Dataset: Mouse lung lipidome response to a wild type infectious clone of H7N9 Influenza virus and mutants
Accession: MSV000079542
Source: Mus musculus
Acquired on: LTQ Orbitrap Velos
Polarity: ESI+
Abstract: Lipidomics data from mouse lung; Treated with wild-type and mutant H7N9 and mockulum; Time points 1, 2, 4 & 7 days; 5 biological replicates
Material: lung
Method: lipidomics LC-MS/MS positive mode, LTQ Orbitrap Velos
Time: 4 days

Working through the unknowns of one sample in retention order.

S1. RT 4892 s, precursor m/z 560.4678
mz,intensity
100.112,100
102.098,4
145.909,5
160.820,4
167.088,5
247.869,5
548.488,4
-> Ion formula probably C35H62NO4+.
Peaks:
- 100.112: C6H14N+

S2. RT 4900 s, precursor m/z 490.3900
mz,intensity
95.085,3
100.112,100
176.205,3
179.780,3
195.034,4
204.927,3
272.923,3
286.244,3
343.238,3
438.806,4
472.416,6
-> Ion formula probably C30H52NO4+. This scan alone may not settle the call.
Peaks:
- 100.112: C6H14N+

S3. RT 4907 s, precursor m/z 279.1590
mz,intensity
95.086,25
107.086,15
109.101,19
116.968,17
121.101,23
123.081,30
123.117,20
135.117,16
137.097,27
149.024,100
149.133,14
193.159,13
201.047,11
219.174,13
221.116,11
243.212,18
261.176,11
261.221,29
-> C16H23O4+; most likely C16H22O4 as [M+H]+. No structure assigned. Likely class: Benzene and substituted derivatives.
Peaks:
- 95.086: C7H11+
- 107.086: C8H11+
- 109.101: C8H13+
- 121.101: C9H13+
- 123.081: C8H11O+
- 123.117: C9H15+
- 135.117: C10H15+
- 137.097: C9H13O+
- 149.024: C8H5O3+
- 149.133: C11H17+
- 193.159: C13H21O+ (loss of C3H2O3)
Structure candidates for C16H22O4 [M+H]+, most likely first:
- Dibutyl phthalate, CCCCOC(=O)c1ccccc1C(=O)OCCCC: 20%
- Diisobutyl phthalate, CC(C)COC(=O)c1ccccc1C(=O)OCC(C)C: 6%
- Octyl hydrogen phthalate, CCCCCCCCOC(=O)c1ccccc1C(=O)O: 5%
- MEHP, CCCCC(CC)COC(=O)c1ccccc1C(=O)O: 4%
- not listed: 65%

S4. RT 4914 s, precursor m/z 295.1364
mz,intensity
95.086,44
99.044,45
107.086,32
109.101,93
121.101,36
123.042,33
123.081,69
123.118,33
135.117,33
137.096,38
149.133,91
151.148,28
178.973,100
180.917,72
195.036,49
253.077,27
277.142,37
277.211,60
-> Fragments with one fitting formula: 151.148 C11H19+, 149.133 C11H17+, 137.096 C9H13O+, 135.117 C10H15+, 123.118 C9H15+, 123.081 C8H11O+, 121.101 C9H13+, 109.101 C8H13+, 107.086 C8H11+, 99.044 C5H7O2+, 95.086 C7H11+. No formula scored well. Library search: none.

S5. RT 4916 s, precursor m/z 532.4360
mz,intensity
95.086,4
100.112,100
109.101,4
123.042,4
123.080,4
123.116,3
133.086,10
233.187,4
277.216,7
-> Tentative formulas, best first: C33H58NO4+, score 0.79. Under C33H58NO4+: fragment formulas: 277.216 C18H29O2+, 123.080 C8H11O+, 109.101 C8H13+, 100.112 C6H14N+. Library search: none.

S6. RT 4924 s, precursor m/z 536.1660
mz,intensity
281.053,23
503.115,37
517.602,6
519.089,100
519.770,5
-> Likely siloxane background ion. This scan alone may not settle the call.

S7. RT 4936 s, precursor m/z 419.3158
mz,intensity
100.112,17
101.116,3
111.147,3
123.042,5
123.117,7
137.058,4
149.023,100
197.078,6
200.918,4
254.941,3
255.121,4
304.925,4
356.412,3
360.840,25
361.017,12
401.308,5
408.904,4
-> [M+H]+ of C26H42O4; a weak lead is Diisononyl phthalate, CC(C)CCCCCCOC(=O)c1ccccc1C(=O)OCCCCCCC(C)C or something close to it.
Peaks:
- 123.117: C9H15+
- 149.023: C8H5O3+
- 401.308: C26H41O3+ (loss of H2O)
Structure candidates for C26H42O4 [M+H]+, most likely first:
- Diisononyl phthalate, CC(C)CCCCCCOC(=O)c1ccccc1C(=O)OCCCCCCC(C)C: 50%
- not listed: 50%

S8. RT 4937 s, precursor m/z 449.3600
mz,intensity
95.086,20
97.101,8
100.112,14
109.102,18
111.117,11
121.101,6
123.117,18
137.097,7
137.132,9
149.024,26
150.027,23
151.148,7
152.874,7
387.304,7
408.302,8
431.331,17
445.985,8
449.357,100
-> Fragments with one fitting formula: 151.148 C11H19+, 137.132 C10H17+, 123.117 C9H15+, 121.101 C9H13+, 111.117 C8H15+, 109.102 C8H13+, 100.112 C6H14N+, 97.101 C7H13+, 95.086 C7H11+. No formula scored well. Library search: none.

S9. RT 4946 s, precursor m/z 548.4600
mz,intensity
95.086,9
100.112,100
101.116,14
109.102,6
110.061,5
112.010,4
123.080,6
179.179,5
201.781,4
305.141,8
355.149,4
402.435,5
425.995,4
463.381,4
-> Fragments with one fitting formula: 109.102 C8H13+, 100.112 C6H14N+, 95.086 C7H11+. No formula scored well. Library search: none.

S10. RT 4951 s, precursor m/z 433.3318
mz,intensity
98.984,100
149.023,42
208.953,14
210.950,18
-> Ion formula probably C27H45O4+. Much of the strong signal is not assigned to this ion.

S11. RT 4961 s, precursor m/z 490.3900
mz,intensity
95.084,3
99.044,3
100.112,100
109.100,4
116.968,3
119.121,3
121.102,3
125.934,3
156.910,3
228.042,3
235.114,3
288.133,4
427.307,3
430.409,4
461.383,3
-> Ion formula probably C30H52NO4+. This scan alone may not settle the call.
Peaks:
- 100.112: C6H14N+

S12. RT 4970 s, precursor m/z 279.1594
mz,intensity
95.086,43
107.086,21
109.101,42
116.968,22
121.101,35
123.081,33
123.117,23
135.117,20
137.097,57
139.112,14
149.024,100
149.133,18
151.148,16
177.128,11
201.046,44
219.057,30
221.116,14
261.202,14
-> C16H23O4+; most likely C16H22O4 as [M+H]+. No structure assigned.
Peaks:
- 95.086: C7H11+
- 107.086: C8H11+
- 109.101: C8H13+
- 121.101: C9H13+
- 123.081: C8H11O+
- 123.117: C9H15+
- 135.117: C10H15+
- 137.097: C9H13O+
- 139.112: C9H15O+
- 149.024: C8H5O3+
- 149.133: C11H17+
- 151.148: C11H19+
- 177.128: C12H17O+
Structure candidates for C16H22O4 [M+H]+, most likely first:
- Dibutyl phthalate, CCCCOC(=O)c1ccccc1C(=O)OCCCC: 12%
- not listed: 88%

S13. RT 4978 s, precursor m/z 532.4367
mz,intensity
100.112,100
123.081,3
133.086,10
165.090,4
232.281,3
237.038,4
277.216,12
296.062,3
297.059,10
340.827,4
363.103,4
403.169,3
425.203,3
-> Ion formula probably C33H58NO4+. This scan alone may not settle the call.
Peaks:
- 100.112: C6H14N+
- 165.090: C10H13O2+
- 277.216: C18H29O2+

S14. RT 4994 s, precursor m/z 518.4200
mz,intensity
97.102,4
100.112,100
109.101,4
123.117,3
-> Fragments with one fitting formula: 100.112 C6H14N+. Tentative formulas, best first: C32H56NO4+, score 0.80. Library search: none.

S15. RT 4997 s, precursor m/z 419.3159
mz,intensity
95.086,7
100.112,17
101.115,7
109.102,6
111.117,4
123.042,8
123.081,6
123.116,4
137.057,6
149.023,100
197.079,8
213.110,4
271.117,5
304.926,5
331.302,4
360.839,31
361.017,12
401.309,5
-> [M+H]+ of C26H42O4; a weak lead is Diisononyl phthalate, CC(C)CCCCCCOC(=O)c1ccccc1C(=O)OCCCCCCC(C)C or something close to it.
Peaks:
- 95.086: C7H11+
- 109.102: C8H13+
- 123.081: C8H11O+
- 149.023: C8H5O3+
Structure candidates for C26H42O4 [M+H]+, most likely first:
- Diisononyl phthalate, CC(C)CCCCCCOC(=O)c1ccccc1C(=O)OCCCCCCC(C)C: 50%
- not listed: 50%

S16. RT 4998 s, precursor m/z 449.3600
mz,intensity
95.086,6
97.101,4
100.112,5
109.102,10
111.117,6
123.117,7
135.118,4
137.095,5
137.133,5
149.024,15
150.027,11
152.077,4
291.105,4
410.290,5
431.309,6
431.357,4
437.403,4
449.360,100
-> Fragments with one fitting formula: 137.133 C10H17+, 135.118 C10H15+, 123.117 C9H15+, 111.117 C8H15+, 109.102 C8H13+, 100.112 C6H14N+, 97.101 C7H13+, 95.086 C7H11+. No formula scored well. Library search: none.

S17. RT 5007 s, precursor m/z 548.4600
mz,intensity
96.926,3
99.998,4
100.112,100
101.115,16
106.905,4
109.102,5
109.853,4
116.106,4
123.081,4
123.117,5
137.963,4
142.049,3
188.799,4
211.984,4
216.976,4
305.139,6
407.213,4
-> Fragments with one fitting formula: 123.117 C9H15+, 100.112 C6H14N+. No formula scored well. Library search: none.

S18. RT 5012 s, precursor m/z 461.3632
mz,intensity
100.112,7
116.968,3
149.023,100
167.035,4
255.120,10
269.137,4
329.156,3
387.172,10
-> Fragments with one fitting formula: 100.112 C6H14N+. Tentative formulas, best first: C29H49O4+, score 0.20. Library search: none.

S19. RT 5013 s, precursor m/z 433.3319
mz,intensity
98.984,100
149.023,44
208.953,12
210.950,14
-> Ion formula probably C27H45O4+. Much of the strong signal is not assigned to this ion.

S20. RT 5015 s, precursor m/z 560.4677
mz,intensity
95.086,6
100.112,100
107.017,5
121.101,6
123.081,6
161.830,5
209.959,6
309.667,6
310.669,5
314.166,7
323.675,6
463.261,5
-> The ion is C35H62NO4+. This scan alone may not settle the call.
Peaks:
- 95.086: C7H11+
- 100.112: C6H14N+
- 121.101: C9H13+
- 123.081: C8H11O+

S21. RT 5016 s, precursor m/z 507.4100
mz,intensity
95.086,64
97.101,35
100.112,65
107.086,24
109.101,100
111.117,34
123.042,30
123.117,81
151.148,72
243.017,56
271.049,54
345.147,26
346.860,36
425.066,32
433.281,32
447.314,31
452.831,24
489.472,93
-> Fragments with one fitting formula: 151.148 C11H19+, 123.117 C9H15+, 111.117 C8H15+, 109.101 C8H13+, 107.086 C8H11+, 100.112 C6H14N+, 97.101 C7H13+, 95.086 C7H11+. No formula scored well. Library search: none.

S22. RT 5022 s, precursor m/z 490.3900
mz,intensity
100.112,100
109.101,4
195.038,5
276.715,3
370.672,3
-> Ion formula probably C30H52NO4+. This scan alone may not settle the call.
Peaks:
- 100.112: C6H14N+
- 109.101: C8H13+

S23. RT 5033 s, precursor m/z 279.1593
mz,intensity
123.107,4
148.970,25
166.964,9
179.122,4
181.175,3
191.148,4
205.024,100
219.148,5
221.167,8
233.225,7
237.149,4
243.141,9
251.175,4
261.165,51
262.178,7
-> The ion is C16H23O4+. This scan alone may not settle the call. Much of the strong signal is not assigned to this ion.

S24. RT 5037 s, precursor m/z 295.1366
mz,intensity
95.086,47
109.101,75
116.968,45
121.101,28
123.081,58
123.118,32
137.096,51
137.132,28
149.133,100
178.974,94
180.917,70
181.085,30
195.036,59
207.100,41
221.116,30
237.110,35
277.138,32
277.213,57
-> Likely siloxane background ion. This scan alone may not settle the call.

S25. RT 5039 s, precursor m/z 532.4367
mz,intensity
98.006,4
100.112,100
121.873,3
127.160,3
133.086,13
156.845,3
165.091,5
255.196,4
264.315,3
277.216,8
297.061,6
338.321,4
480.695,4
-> Ion formula probably C33H58NO4+. This scan alone may not settle the call.
Peaks:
- 100.112: C6H14N+
- 165.091: C10H13O2+
- 255.196: C15H27O3+
- 277.216: C18H29O2+
